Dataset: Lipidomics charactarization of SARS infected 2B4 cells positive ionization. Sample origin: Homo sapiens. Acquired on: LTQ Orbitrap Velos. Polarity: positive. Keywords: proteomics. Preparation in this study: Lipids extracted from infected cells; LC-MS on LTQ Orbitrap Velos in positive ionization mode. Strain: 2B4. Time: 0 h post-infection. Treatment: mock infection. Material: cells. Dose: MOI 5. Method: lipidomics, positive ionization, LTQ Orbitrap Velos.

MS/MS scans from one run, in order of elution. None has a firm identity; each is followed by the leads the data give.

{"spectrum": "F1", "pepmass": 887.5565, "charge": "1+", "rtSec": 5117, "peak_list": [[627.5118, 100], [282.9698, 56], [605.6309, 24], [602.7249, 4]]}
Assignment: A weak lead: PI 38:4, C47H83O13P, [M+H]+. This scan alone may not settle the call.
Peaks: m/z 627.5118 C44H67O2+

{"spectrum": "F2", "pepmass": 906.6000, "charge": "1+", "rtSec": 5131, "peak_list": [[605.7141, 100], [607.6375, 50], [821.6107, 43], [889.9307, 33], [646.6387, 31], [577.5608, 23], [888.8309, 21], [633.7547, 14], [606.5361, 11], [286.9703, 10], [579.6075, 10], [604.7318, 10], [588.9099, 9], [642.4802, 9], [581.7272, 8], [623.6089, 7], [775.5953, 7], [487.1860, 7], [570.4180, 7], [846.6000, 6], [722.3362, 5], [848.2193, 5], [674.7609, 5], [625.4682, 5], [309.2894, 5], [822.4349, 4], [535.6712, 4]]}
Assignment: Tentative composition C47H89NO13P+.

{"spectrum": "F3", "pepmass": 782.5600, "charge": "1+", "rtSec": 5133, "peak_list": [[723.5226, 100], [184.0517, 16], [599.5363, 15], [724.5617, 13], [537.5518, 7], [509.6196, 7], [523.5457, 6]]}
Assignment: Tentative composition C44H81NO8P+. This scan alone may not settle the call.

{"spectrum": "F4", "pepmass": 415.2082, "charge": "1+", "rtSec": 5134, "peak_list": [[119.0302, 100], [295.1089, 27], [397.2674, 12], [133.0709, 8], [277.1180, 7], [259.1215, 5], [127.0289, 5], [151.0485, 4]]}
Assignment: Tentative composition C24H31O6+. This scan alone may not settle the call. Some main peaks are unassigned, so the spectrum may be mixed.

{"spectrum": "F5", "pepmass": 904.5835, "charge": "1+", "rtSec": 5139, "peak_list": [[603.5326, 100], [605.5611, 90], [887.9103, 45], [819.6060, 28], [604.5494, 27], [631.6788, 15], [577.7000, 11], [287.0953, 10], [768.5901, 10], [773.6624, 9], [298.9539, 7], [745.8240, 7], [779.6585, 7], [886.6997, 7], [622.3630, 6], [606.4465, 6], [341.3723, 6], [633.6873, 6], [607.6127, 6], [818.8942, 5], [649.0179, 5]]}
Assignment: Tentative composition C47H87NO13P+.
Peaks: m/z 603.5326 C39H71O4+; m/z 604.5494 C35H74NO6+; m/z 606.4465 C32H65NO7P+; m/z 607.6127 C44H79+

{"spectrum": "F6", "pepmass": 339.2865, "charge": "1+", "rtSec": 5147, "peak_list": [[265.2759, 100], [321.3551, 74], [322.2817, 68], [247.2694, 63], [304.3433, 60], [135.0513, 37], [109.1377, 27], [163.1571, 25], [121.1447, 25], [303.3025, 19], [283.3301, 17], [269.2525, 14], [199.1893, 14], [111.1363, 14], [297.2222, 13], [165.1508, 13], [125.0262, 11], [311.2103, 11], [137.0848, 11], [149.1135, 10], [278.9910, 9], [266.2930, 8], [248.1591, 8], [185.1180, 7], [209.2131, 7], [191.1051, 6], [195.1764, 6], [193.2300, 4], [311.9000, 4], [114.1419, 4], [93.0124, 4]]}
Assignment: The ion is C21H39O3+. This scan alone may not settle the call. Some main peaks are unassigned, so the spectrum may be mixed.

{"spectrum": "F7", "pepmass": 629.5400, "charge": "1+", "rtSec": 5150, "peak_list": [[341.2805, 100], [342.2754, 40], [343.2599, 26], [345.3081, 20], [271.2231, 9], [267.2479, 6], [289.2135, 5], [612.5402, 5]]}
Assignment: Candidate ion formulas, none certain: C36H73N2O6+ (score 0.12, explains 67%). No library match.

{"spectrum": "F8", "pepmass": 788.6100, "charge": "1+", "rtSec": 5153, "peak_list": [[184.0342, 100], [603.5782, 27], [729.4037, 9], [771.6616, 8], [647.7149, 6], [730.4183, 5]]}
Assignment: Tentative composition C44H87NO8P+.

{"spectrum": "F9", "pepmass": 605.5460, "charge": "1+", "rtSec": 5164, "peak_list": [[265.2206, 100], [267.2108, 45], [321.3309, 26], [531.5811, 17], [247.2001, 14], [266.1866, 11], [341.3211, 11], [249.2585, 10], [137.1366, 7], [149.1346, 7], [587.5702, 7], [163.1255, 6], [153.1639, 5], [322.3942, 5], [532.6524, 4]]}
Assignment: Tentative composition C39H73O4+.

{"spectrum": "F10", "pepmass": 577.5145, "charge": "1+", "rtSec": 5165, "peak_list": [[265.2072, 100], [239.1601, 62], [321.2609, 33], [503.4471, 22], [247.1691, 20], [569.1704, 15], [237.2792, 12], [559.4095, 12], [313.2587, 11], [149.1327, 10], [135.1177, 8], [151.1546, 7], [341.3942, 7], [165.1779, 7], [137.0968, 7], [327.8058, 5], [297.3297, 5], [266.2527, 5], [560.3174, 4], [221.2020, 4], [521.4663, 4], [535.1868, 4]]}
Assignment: Tentative composition C37H69O4+. This scan alone may not settle the call.

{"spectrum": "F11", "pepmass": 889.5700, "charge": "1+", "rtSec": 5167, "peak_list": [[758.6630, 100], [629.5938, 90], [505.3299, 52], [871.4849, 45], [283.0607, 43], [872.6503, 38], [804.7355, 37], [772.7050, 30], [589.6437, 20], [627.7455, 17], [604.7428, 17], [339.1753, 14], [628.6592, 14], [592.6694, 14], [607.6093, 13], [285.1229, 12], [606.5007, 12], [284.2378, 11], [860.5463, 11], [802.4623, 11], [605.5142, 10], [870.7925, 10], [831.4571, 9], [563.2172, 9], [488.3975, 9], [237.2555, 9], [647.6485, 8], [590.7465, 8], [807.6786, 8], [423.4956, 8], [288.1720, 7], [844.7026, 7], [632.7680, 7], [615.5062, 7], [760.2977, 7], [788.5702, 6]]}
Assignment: Tentative composition C47H84O13P+. The selected precursor is its M+2 isotope peak.

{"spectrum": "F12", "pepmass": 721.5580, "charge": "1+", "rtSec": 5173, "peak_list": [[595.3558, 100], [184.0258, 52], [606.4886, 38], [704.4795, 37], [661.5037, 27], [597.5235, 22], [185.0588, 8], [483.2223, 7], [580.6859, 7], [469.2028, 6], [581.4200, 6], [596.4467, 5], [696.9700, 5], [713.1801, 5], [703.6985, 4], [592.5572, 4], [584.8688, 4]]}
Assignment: Tentative composition C42H78N2O5P+. This scan alone may not settle the call.
Peaks: m/z 185.0588 C12H9O2+; m/z 661.5037 C39H70N2O4P+ (loss of C3H8O)

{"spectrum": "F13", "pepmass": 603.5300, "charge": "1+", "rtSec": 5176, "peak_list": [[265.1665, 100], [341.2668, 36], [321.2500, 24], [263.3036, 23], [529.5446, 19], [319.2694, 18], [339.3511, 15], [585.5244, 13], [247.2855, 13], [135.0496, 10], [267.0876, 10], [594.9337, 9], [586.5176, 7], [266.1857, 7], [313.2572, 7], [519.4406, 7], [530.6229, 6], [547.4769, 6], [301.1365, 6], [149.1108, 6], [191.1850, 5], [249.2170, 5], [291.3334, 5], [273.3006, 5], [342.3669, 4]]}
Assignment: The ion is C39H71O4+. This scan alone may not settle the call.

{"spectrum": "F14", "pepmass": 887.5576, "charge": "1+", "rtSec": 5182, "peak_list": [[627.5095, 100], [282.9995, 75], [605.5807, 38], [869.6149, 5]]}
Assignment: A weak lead: PI 38:4, C47H83O13P, [M+H]+.
Peaks: m/z 605.5807 C40H77O3+

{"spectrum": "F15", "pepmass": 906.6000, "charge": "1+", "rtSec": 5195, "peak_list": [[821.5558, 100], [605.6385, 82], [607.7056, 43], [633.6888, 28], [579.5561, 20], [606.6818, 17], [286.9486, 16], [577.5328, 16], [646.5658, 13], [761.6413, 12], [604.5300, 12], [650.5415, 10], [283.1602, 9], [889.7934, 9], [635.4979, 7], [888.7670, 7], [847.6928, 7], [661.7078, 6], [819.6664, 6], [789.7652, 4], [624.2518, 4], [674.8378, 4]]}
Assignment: Tentative composition C47H89NO13P+. Another ion of the same compound would help confirm this.

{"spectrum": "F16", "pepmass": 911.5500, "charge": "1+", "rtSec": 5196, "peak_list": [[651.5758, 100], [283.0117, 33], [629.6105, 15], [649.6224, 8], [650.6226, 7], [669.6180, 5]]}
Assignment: A weak lead: PI 38:3, C47H85O13P, [M+Na]+. This scan alone may not settle the call.
Peaks: m/z 651.5758 C39H81NaO3P+
